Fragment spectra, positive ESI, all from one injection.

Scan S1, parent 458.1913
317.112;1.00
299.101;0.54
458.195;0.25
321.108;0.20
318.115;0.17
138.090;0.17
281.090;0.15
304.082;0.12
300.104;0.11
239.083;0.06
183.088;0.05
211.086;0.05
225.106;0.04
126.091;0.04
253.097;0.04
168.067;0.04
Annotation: Best ion formula, uncertain: C23H28N3O7+. A better scan would help confirm this. Elutes at 2.9 min.
Peak assignments: 126.091 = C7H12NO+; 211.086 = C13H11N2O+; 253.097 = C15H13N2O2+; 281.090 = C16H13N2O3+; 299.101 = C16H15N2O4+; 304.082 = C15H14NO6+; 317.112 = C16H17N2O5+; 321.108 = C15H17N2O6+; 458.195 = C23H28N3O7+ precursor

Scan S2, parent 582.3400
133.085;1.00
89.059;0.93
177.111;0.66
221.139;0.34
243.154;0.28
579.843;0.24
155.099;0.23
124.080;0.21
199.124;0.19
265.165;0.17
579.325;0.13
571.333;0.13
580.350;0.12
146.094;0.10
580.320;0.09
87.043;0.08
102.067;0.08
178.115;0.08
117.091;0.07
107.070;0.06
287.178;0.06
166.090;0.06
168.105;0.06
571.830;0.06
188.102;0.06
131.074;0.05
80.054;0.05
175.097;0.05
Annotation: Fragments with one fitting formula: 107.070 C4H11O3+, 89.059 C4H9O2+, 87.043 C4H7O2+. Commonly read as 89.059 (polyethylene glycol unit), though other structures fit. Elutes at 3.6 min.

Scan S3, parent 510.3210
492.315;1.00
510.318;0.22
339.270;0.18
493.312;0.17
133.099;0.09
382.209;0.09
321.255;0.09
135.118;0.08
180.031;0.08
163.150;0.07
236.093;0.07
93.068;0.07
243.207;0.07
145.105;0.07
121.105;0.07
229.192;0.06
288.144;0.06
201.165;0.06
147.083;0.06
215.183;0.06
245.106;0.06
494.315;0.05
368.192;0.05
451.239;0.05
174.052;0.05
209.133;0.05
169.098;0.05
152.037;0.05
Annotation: Best ion formula, uncertain: C31H44NO5+. Elutes at 5.2 min.

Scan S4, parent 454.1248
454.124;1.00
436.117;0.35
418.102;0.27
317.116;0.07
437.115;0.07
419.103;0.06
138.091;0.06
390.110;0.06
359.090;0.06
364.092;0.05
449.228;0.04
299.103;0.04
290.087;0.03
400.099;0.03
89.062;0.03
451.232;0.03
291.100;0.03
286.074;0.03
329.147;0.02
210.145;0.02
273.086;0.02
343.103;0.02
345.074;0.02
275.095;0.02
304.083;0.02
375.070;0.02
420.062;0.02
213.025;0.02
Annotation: Neutral losses: 2 H2O to 418.102, CH2O2 + H2O to 390.110. Elutes at 3.0 min.

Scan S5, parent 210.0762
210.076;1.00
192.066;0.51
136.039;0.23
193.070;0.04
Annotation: [M+H]+ of C10H11NO4, probably 2-hydroxy-5-(propanoylamino)benzoic acid, CCC(=O)Nc1ccc(O)c(C(=O)O)c1. Elutes at 2.6 min.
Possible structures for C10H11NO4 [M+H]+ (probability): 2-hydroxy-5-(propanoylamino)benzoic acid, CCC(=O)Nc1ccc(O)c(C(=O)O)c1 75%; 5-amino-2-hydroxy-3-propanoylbenzoic acid, CCC(=O)c1cc(N)cc(C(=O)O)c1O 5%; other 20%
Peak assignments: 136.039 = C7H6NO2+; 192.066 = C10H10NO3+; 210.076 = C10H12NO4+ precursor

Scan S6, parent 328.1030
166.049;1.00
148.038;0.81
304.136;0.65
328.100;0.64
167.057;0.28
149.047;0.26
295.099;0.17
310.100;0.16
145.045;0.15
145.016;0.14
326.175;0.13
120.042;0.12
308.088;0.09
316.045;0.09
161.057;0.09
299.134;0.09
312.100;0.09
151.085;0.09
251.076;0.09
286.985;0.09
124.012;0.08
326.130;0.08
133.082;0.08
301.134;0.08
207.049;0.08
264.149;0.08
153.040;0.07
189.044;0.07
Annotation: Neutral losses: C6H10O5 to 166.049, C6H12O6 to 148.038. Elutes at 2.9 min.

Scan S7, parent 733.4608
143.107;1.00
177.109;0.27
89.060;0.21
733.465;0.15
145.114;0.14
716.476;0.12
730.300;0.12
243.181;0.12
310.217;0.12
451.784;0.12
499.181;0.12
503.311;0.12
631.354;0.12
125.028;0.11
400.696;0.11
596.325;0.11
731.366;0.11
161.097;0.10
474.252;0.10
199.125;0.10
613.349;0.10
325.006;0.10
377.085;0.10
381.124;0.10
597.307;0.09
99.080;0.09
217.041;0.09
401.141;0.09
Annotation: Fragments with one fitting formula: 143.107 C8H15O2+, 89.060 C4H9O2+. Commonly read as 89.060 (polyethylene glycol unit), though other structures fit. Elutes at 4.5 min.

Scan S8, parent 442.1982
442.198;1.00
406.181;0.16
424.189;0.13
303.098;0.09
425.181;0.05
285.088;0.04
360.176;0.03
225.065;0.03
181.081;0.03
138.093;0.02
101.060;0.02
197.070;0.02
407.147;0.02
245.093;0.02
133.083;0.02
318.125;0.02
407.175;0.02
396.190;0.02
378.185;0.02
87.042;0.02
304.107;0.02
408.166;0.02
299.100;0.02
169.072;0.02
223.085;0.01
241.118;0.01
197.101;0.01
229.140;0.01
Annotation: Best ion formula, uncertain: C23H28N3O6+. A better scan would help confirm this. Elutes at 3.3 min.

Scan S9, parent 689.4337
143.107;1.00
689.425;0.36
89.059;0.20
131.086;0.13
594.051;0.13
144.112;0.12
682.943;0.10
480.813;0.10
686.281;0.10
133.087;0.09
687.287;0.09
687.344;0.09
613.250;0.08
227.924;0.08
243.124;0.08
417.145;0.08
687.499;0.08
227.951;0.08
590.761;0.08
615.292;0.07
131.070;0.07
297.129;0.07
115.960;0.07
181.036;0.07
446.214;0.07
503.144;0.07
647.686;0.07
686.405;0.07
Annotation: Best ion formula, uncertain: C32H65O15+. Another ion of the same compound would help confirm this. Elutes at 4.5 min.
Peak assignments: 89.059 = C4H9O2+; 131.070 = C6H11O3+; 131.086 = C10H11+; 143.107 = C8H15O2+; 243.124 = C12H19O5+; 689.425 = C32H65O15+ precursor

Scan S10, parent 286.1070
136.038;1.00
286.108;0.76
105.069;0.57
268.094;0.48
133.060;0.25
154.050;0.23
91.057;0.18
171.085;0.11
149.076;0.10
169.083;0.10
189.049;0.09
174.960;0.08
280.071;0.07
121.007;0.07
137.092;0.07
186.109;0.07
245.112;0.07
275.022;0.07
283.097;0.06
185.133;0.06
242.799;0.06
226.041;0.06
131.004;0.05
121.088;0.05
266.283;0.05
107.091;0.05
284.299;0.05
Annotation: Likely formula C16H15NO4 ([M+H]+, ion C16H16NO4+). A better scan would help confirm this. Elutes at 4.0 min.
Peak assignments: 105.069 = C8H9+; 136.038 = C7H6NO2+; 154.050 = C7H8NO3+; 286.108 = C16H16NO4+ precursor

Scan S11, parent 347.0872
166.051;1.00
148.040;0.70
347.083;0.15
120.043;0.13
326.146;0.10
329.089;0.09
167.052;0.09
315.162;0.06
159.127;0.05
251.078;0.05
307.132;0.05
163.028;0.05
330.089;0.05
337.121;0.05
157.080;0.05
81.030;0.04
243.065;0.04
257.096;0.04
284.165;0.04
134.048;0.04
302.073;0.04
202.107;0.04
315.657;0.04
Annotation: Likely formula C16H14N2O7 ([M+H]+, ion C16H15N2O7+). A better scan would help confirm this. Elutes at 3.0 min.
Peak assignments: 148.040 = C8H6NO2+; 166.051 = C8H8NO3+; 243.065 = C14H11O4+; 347.083 = C16H15N2O7+ precursor

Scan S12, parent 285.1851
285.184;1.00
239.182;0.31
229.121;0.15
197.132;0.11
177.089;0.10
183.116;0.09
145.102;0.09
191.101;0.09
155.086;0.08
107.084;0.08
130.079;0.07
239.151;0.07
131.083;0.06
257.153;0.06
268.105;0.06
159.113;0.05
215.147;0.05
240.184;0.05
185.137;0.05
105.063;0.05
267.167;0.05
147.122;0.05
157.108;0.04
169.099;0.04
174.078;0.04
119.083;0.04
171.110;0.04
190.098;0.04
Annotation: Likely formula C19H24O2 ([M+H]+, ion C19H25O2+). Elutes at 3.3 min.

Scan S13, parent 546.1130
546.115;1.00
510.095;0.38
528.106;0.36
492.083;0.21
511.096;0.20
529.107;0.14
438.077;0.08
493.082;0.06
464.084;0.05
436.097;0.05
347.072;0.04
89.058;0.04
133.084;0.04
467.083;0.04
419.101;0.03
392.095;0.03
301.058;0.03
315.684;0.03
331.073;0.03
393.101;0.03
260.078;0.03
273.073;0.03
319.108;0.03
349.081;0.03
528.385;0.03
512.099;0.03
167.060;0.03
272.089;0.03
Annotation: Likely formula C27H19N3O10 ([M+H]+, ion C27H20N3O10+). Elutes at 4.5 min.
Possible structures for C27H19N3O10 [M+H]+ (probability): O=C(O)c1cc(N=C2C=C(Nc3ccc(O)c(C(=O)O)c3)C(=Nc3ccc(O)c(C(=O)O)c3)C=C2O)ccc1O 16%; other 84%
Peak assignments: 167.060 = C11H7N2+; 319.108 = C19H15N2O3+; 349.081 = C19H13N2O5+; 419.101 = C26H15N2O4+; 492.083 = C27H14N3O7+; 510.095 = C27H16N3O8+; 528.106 = C27H18N3O9+; 546.115 = C27H20N3O10+ precursor

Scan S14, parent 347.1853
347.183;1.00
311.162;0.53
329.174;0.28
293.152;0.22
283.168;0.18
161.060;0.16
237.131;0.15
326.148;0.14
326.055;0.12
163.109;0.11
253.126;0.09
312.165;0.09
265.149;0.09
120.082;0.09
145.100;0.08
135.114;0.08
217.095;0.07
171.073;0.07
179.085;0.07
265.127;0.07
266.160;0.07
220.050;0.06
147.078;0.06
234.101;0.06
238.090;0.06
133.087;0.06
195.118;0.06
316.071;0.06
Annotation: Neutral losses: H2O to 329.174, CH2O2 + H2O to 283.168. Fragments with one fitting formula: 120.082 C8H10N+. Commonly read as 120.082 (phenylalanine immonium), though other structures fit. Elutes at 3.0 min.

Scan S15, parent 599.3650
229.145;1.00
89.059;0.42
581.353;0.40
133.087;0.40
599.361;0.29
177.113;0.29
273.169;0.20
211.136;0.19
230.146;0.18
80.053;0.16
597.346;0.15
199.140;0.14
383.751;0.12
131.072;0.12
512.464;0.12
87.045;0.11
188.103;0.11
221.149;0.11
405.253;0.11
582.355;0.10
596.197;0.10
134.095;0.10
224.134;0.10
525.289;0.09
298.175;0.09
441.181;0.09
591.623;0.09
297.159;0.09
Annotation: Best ion formula, uncertain: C28H55O13+. A better scan would help confirm this. Elutes at 4.1 min.

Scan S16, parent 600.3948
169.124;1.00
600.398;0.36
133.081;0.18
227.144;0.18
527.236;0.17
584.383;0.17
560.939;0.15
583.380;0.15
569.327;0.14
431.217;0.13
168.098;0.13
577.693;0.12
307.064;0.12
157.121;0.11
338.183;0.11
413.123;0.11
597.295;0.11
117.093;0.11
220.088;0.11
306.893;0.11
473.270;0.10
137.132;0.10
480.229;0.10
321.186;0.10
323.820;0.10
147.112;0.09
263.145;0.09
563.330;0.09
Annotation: Fragments with one fitting formula: 147.112 C6H15N2O2+, 137.132 C10H17+. Elutes at 4.7 min.

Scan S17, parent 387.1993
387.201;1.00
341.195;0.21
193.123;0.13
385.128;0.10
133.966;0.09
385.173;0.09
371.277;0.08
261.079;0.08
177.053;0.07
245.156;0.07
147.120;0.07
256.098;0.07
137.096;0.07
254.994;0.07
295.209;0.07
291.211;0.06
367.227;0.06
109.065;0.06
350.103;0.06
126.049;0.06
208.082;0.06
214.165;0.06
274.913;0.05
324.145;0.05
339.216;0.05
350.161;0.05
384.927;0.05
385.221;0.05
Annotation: Neutral losses: CH2O2 to 341.195. Fragments with one fitting formula: 109.065 C7H9O+. Elutes at 4.7 min.

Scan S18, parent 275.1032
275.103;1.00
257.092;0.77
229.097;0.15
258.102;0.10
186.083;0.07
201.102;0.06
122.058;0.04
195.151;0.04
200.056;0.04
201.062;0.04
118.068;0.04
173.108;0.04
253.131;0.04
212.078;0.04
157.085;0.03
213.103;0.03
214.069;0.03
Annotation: Best ion formula, uncertain: C14H15N2O4+. Elutes at 3.8 min.
Peak assignments: 173.108 = C11H13N2+; 201.102 = C12H13N2O+; 213.103 = C13H13N2O+; 229.097 = C13H13N2O2+; 257.092 = C14H13N2O3+; 275.103 = C14H15N2O4+ precursor

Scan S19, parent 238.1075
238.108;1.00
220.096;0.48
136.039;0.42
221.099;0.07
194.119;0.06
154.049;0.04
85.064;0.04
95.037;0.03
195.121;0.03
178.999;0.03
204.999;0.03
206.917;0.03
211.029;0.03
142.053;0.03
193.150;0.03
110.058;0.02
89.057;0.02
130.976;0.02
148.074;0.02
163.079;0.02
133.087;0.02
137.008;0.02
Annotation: Best ion formula, uncertain: C12H16NO4+. This spectrum alone may not be enough to confirm it. Elutes at 3.5 min.
Possible structures for C12H15NO4 [M+H]+ (probability): 2-hydroxy-5-(pentanoylamino)benzoic acid, CCCCC(=O)Nc1ccc(O)c(C(=O)O)c1 (in silico) 10%; other 90%
Peak assignments: 85.064 = C5H9O+; 136.039 = C7H6NO2+; 154.049 = C7H8NO3+; 220.096 = C12H14NO3+; 238.108 = C12H16NO4+ precursor

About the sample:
Source: Homo sapiens
Mass spectrometer: maXis
Preparation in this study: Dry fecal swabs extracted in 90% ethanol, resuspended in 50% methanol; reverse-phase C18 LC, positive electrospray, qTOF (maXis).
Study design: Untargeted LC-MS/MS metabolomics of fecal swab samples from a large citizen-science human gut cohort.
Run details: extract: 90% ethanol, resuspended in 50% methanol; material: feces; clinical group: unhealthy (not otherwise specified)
Project: AmericanGut3K dataset
Tags: Fecal
